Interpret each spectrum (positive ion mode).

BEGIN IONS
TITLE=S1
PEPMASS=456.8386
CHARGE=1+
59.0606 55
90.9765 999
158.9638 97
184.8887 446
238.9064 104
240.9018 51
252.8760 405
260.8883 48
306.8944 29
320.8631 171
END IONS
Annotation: Likely inorganic or metal-containing ion. Retention 12.1 min.

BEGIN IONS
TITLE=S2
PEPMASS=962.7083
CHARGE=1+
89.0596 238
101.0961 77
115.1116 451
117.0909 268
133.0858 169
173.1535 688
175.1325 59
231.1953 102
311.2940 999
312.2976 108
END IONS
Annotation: Small ions: 173.1535 C10H21O2+, 133.0858 C6H13O3+, 117.0909 C6H13O2+, 115.1116 C7H15O+, 101.0961 C6H13O+, 89.0596 C4H9O2+. Commonly read as 133.0858 (polyethylene glycol unit), 89.0596 (polyethylene glycol unit), though other structures fit. No confident formula. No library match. Retention 8.8 min.

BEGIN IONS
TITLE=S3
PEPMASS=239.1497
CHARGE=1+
73.0283 141 C3H5O2+ (C7H18O4 lost)
89.0596 999 C4H9O2+ (C6H14O4 lost)
91.0542 125 C7H7+ (C3H16O6 lost)
95.0854 190 C7H11+ (C3H12O6 lost)
130.0863 106
133.0859 558 C6H13O3+ (C4H10O3 lost)
151.0971 97 C6H15O4+ (C4H8O2 lost)
195.1228 140 C8H19O5+ (C2H4O lost)
198.1849 185
239.1484 104 C10H23O6+ (precursor)
END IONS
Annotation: [M+H]+ of C10H22O6; best candidate, uncertain: pentaethylene glycol, OCCOCCOCCOCCOCCO. A better scan would help confirm this. Retention 10.0 min.
Ranked candidates for C10H22O6 [M+H]+: 69% pentaethylene glycol, OCCOCCOCCOCCOCCO; 31% something else

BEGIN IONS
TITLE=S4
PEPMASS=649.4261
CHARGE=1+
57.0701 46 C4H9+
71.0856 39 C5H11+
81.0699 46 C6H9+
89.0596 104 C4H9O2+
95.0855 57 C7H11+
107.0855 45 C8H11+
109.1014 42 C8H13+
125.0957 42 C8H13O+
133.0857 55 C6H13O3+
649.4291 999 C32H66KO10+ (precursor)
END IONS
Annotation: Ion formula probably C32H66KO10+. This ion alone may not settle the call. Retention 8.0 min.

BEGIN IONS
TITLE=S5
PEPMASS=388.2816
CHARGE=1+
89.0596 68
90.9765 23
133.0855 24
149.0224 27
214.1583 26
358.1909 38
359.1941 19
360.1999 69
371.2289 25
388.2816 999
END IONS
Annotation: Small ions: 133.0855 C6H13O3+, 89.0596 C4H9O2+. Commonly read as 133.0855 (polyethylene glycol unit), 89.0596 (polyethylene glycol unit), though other structures fit. No confident formula. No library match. Retention 11.0 min.

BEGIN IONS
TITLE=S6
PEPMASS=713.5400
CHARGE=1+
57.0702 228 C4H9+
71.0855 260 C5H11+
85.1011 184 C6H13+
87.0440 120 C4H7O2+
89.0596 999 C4H9O2+
97.1012 90 C7H13+
130.0862 99
133.0859 540 C6H13O3+
177.1120 161 C8H17O4+
283.2630 506 C18H35O2+
END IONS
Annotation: Likely formula C37H76O12 ([M+H]+, ion C37H77O12+). Retention 8.3 min.
Ranked candidates for C37H76O12 [M+H]+: 44% CCCCCCCCCCCCCCCOCCOCCOCCOCCOCCOCCOCCOCCOCCOCCOCCO; 56% something else

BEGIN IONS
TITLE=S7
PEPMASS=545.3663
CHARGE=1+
89.0597 18 C4H9O2+
227.1272 14 C12H19O4+
245.1379 10 C12H21O5+
275.1091 11 C10H20NaO7+
305.1568 36 C12H26NaO7+
363.1621 129 C14H28NaO9+ (C13H26 lost)
364.1658 11
487.3601 71 C25H52NaO7+ (C2H2O2 lost)
488.3641 13
545.3642 999 C27H54NaO9+ (precursor)
END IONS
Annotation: Tentatively CCCCCCCCCCCCCOCCOCCOCCOCCOCCOCCOCC(=O)O or a related isomer (C27H54O9, [M+Na]+). Retention 7.6 min.
Ranked candidates for C27H54O9 [M+Na]+: 60% CCCCCCCCCCCCCOCCOCCOCCOCCOCCOCCOCC(=O)O; 40% something else

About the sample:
Source given for the study: built environment
Mass spectrometer: Q Exactive
Material: linoleum surface swab
Method: C18 positive ESI Q Exactive Plus
Surface location: floor_Office
Setting: research building
Extract: 50% ethanol
Study: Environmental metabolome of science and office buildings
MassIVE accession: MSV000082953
